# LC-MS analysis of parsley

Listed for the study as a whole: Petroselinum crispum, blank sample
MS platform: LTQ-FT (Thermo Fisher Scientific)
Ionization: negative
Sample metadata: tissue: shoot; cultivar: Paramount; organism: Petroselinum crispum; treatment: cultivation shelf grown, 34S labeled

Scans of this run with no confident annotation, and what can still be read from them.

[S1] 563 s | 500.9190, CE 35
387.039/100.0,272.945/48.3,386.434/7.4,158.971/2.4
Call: Likely inorganic or metal-containing ion. A better scan would help confirm this.

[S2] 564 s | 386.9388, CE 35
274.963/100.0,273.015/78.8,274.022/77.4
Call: Likely inorganic or metal-containing ion. A better scan would help confirm this.

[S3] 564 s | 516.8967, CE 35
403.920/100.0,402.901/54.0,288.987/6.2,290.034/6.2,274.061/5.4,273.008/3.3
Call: Likely inorganic or metal-containing ion.

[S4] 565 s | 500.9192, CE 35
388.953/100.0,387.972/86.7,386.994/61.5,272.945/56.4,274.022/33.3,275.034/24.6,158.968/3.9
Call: Likely inorganic or metal-containing ion.

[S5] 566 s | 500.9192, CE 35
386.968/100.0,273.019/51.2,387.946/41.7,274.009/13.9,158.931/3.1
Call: Likely inorganic or metal-containing ion.

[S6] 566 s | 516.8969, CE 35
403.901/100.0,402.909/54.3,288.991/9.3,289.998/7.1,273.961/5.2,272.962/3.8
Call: Likely inorganic or metal-containing ion.

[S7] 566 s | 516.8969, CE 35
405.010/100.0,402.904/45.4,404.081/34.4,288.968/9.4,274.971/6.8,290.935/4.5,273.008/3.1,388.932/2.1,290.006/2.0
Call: Likely inorganic or metal-containing ion. A better scan would help confirm this.

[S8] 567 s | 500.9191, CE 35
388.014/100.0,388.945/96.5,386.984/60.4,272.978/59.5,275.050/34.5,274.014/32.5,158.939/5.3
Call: Likely inorganic or metal-containing ion. A better scan would help confirm this.

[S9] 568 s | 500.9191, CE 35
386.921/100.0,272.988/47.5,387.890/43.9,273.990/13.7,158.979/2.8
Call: Likely inorganic or metal-containing ion.

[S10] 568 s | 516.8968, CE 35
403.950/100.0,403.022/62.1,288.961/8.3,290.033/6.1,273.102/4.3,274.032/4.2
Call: Likely inorganic or metal-containing ion. A better scan would help confirm this.

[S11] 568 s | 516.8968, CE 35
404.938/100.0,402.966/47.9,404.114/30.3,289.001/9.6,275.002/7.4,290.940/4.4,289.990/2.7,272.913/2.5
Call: Likely inorganic or metal-containing ion. A better scan would help confirm this.

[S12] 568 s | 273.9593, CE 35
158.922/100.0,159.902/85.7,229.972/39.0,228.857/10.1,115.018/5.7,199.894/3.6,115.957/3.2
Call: Likely inorganic or metal-containing ion. A better scan would help confirm this.

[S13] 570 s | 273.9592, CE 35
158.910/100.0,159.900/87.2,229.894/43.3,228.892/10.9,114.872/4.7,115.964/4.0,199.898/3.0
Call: Likely inorganic or metal-containing ion.

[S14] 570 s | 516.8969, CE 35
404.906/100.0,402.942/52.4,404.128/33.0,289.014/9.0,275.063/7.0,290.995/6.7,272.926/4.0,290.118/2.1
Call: Likely inorganic or metal-containing ion. A better scan would help confirm this.

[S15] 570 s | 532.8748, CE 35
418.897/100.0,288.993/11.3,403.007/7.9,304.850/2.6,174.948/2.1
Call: Likely inorganic or metal-containing ion.
